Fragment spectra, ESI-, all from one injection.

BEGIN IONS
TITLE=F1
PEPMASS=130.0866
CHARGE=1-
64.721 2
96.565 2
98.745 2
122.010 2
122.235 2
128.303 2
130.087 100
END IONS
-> Best ion formula, uncertain: C6H12NO2-. A better scan would help confirm this. Eluted at 1.0 min. Collision energy 57.

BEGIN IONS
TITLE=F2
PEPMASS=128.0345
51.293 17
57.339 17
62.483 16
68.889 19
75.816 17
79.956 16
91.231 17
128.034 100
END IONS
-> Best ion formula, uncertain: C5H6NO3-. A better scan would help confirm this. Some main peaks are unassigned, so the spectrum may be mixed. Eluted at 1.2 min. Collision energy 57.

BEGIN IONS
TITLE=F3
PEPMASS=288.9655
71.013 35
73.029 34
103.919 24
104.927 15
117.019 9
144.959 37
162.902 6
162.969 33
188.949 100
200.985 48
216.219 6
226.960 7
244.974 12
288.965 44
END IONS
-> Likely inorganic or metal-containing ion. Estimated probability 0.80. Eluted at 1.0 min. Collision energy 57.

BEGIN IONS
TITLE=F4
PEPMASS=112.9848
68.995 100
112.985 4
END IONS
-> Likely Trifluoroacetic acid, O=C(O)C(F)(F)F (C2HF3O2, [M-H]-). Likely class: Carboxylic acids and derivatives. A better scan would help confirm this. Estimated probability 0.78. Eluted at 1.2 min. Collision energy 57.
Peak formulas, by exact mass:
  68.995 = CF3- loss of CO2
  112.985 = C2F3O2- precursor
Possible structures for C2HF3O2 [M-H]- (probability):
  Trifluoroacetic acid, O=C(O)C(F)(F)F (78%)
  none of these (22%)

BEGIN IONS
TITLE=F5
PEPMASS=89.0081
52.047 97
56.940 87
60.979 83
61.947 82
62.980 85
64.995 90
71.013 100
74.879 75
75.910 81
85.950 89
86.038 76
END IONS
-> Likely inorganic or metal-containing ion. Estimated probability 0.65. The spectrum may be mixed. Eluted at 1.0 min. Collision energy 57.

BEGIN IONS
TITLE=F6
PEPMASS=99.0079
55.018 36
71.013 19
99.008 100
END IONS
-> C4H3O3-; most likely C4H4O3 as [M-H]-. No structure assigned. A better scan would help confirm this. Estimated probability 0.81. Eluted at 1.1 min. Collision energy 57.
Peak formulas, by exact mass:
  55.018 = C3H3O- loss of CO2
  71.013 = C3H3O2- loss of CO
  99.008 = C4H3O3- precursor
Possible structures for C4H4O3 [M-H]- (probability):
  Succinic anhydride, O=C1CCC(=O)O1 (30%)
  3-acetyloxiran-2-one, CC(=O)C1OC1=O (3%)
  none of these (67%)

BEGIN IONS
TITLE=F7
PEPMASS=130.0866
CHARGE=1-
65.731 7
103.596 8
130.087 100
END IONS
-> Best ion formula, uncertain: C6H12NO2-. A better scan would help confirm this. Eluted at 1.2 min. Collision energy 57.

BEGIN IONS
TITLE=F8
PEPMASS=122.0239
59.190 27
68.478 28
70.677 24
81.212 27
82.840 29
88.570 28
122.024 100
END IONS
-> Best ion formula, uncertain: C6H4NO2-. A better scan would help confirm this. Some main peaks are unassigned, so the spectrum may be mixed. Eluted at 1.0 min. Collision energy 57.

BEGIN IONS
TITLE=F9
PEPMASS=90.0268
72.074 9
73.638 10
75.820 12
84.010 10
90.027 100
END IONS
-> Best ion formula, uncertain: C3H5O3-. The selected precursor is its M+1 isotope peak. Eluted at 1.1 min. Collision energy 57.

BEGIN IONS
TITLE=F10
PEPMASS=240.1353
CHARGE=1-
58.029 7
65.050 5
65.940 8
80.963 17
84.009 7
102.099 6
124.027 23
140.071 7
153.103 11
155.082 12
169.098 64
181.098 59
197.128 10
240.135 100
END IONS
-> [M-H]- of C11H19N3O3; a weak lead is CC(C)CC1NC(=O)C(CCC(N)=O)NC1=O or something close to it. Likely class: Carboxylic acids and derivatives. Estimated probability 0.52. Eluted at 1.0 min. Collision energy 57.
Peak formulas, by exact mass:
  58.029 = C2H4NO-
  84.009 = C3H2NO2-
  140.071 = C7H10NO2-
  153.103 = C8H13N2O- loss of C3H5NO2
  155.082 = C7H11N2O2- loss of C4H7NO
  169.098 = C8H13N2O2- loss of C3H5NO
  181.098 = C9H13N2O2- loss of C2H5NO
  197.128 = C10H17N2O2- loss of HNCO
  240.135 = C11H18N3O3- precursor
Possible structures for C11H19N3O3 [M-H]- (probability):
  CC(C)CC1NC(=O)C(CCC(N)=O)NC1=O (52%)
  3-(5-butan-2-yl-3,6-dioxopiperazin-2-yl)propanamide, CCC(C)C1NC(=O)C(CCC(N)=O)NC1=O (in silico) (3%)
  none of these (45%)

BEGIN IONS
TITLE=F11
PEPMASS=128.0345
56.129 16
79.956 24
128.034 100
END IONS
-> Best ion formula, uncertain: C5H6NO3-. A better scan would help confirm this. Eluted at 1.1 min. Collision energy 57.

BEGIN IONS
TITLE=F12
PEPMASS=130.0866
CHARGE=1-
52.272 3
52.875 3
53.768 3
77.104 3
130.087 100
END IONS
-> Best ion formula, uncertain: C6H12NO2-. A better scan would help confirm this. Eluted at 1.1 min. Collision energy 57.

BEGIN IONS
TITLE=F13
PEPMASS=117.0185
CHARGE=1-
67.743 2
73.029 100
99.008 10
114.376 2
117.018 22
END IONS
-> Likely Succinic acid, O=C(O)CCC(=O)O (C4H6O4, [M-H]-). Estimated probability 0.72. Eluted at 1.1 min. Collision energy 57.
Peak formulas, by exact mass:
  73.029 = C3H5O2- loss of CO2
  99.008 = C4H3O3- loss of H2O
  117.018 = C4H5O4- precursor
Possible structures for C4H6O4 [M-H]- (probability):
  Succinic acid, O=C(O)CCC(=O)O (72%)
  none of these (28%)

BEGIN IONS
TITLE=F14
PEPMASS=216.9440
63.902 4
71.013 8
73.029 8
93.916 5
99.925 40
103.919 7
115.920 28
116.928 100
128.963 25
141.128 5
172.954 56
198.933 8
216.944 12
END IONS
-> Likely inorganic or metal-containing ion. Estimated probability 0.80. Eluted at 1.0 min. Collision energy 57.

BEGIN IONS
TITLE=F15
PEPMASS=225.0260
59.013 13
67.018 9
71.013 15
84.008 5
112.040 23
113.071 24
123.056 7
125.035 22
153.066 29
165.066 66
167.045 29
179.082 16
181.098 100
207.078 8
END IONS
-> Formula: undetermined. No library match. The spectrum may be mixed. Eluted at 1.1 min. Collision energy 57.

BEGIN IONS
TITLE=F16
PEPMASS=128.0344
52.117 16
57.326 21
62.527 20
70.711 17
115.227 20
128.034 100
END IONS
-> The ion is C5H6NO3-. A better scan would help confirm this. Eluted at 1.0 min. Collision energy 57.

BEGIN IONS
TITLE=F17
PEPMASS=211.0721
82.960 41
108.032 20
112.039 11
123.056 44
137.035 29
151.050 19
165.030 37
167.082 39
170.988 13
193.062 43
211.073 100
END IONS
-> Precursor loses H2O to 193.062, CO2 to 167.082, C2H6O to 165.030, C2H4O2 to 151.050. Formula: undetermined. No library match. Eluted at 1.2 min. Collision energy 57.

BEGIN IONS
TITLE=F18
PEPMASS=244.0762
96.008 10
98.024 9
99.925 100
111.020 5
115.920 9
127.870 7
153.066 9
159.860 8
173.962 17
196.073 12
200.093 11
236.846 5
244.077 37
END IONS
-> C9H14N3O3S-; most likely C9H15N3O3S as [M-H]-. No structure assigned. Some main peaks are unassigned, so the spectrum may be mixed. Eluted at 1.1 min. Collision energy 57.

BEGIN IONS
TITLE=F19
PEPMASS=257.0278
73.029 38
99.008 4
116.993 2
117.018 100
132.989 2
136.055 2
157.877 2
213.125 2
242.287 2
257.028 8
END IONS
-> Best ion formula, uncertain: C10H9O8-. A better scan would help confirm this. Estimated probability 0.68. Eluted at 1.0 min. Collision energy 57.
Peak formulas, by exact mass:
  73.029 = C3H5O2-
  117.018 = C4H5O4-
  257.028 = C10H9O8- precursor

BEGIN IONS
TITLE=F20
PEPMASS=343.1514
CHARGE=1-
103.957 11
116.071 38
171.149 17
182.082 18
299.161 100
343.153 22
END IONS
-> Best ion formula, uncertain: C15H23N2O7-. Estimated probability 0.71. Eluted at 1.1 min. Collision energy 57.
Peak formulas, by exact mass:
  116.071 = C5H10NO2-
  171.149 = C9H19N2O-
  182.082 = C9H12NO3-
  299.161 = C14H23N2O5- loss of CO2

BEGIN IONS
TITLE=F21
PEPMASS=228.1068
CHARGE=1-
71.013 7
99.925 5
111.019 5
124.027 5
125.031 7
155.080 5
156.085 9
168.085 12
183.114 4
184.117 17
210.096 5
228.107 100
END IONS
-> Best ion formula, uncertain: C10H15N2O4-. The selected precursor is its M+1 isotope peak. Eluted at 1.1 min. Collision energy 57.

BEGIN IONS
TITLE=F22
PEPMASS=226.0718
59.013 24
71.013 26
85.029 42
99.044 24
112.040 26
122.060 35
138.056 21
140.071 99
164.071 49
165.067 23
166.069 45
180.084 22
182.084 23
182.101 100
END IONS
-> Best ion formula, uncertain: C10H12NO5-. Estimated probability 0.51. Eluted at 1.1 min. Collision energy 57.
Peak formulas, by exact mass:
  59.013 = C2H3O2-
  71.013 = C3H3O2-
  85.029 = C4H5O2-
  99.044 = C5H7O2-
  112.040 = C5H6NO2-
  122.060 = C7H8NO-
  138.056 = C7H8NO2- loss of C3H4O3
  140.071 = C7H10NO2- loss of C3H2O3
  164.071 = C9H10NO2- loss of CH2O3

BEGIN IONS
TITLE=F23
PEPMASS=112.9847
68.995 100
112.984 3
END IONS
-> Likely Trifluoroacetic acid, O=C(O)C(F)(F)F (C2HF3O2, [M-H]-). Likely class: Carboxylic acids and derivatives. A better scan would help confirm this. Estimated probability 0.76. Eluted at 1.1 min. Collision energy 57.
Peak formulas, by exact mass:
  68.995 = CF3- loss of CO2
  112.984 = C2F3O2- precursor
Possible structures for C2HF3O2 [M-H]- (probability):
  Trifluoroacetic acid, O=C(O)C(F)(F)F (76%)
  none of these (24%)

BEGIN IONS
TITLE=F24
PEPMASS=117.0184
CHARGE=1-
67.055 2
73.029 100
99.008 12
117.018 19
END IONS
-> C4H5O4-; most likely C4H6O4 as [M-H]-. No structure assigned. Estimated probability 0.89. Eluted at 1.0 min. Collision energy 57.
Peak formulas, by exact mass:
  73.029 = C3H5O2- loss of CO2
  99.008 = C4H3O3- loss of H2O
  117.018 = C4H5O4- precursor
Possible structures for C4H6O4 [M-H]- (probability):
  Succinic acid, O=C(O)CCC(=O)O (41%)
  Methylmalonic acid, CC(C(=O)O)C(=O)O (4%)
  none of these (55%)

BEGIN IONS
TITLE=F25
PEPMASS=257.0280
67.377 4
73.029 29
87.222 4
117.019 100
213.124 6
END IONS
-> Best ion formula, uncertain: C10H9O8-. Estimated probability 0.71. Eluted at 1.1 min. Collision energy 57.
Peak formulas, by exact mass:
  73.029 = C3H5O2-
  117.019 = C4H5O4-

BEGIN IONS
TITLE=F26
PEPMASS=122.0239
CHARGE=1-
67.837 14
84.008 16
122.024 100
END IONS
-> Best ion formula, uncertain: C6H4NO2-. A better scan would help confirm this. Estimated probability 0.70. Eluted at 1.1 min. Collision energy 57.
Peak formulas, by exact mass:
  84.008 = C3H2NO2- loss of C3H2
  122.024 = C6H4NO2- precursor

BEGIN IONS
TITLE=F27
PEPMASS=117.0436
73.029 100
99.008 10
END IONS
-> Likely multiply charged ion. This ion alone may not settle the call. Estimated probability 0.90. The spectrum may be mixed. Eluted at 1.0 min. Collision energy 57.

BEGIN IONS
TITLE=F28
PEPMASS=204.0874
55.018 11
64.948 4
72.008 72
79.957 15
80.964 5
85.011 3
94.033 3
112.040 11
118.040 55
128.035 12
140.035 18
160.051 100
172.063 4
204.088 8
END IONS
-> The ion is C8H14NO5-. The spectrum may be mixed. Eluted at 1.2 min. Collision energy 57.

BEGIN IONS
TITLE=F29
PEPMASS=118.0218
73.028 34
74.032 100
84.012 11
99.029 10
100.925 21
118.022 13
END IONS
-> The ion is C4H5O4-. The selected precursor is its M+1 isotope peak. Eluted at 1.2 min. Collision energy 57.

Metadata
Instrument: Thermo Q Exactive HF hybrid Orbitrap
This injection: material: bacterial growth medium; medium: Brain Heart Infusion; treatment: Moxonidinehydrochloride; dose: 20 µM; run type: medium control; sample source: bacterial growth media
Study: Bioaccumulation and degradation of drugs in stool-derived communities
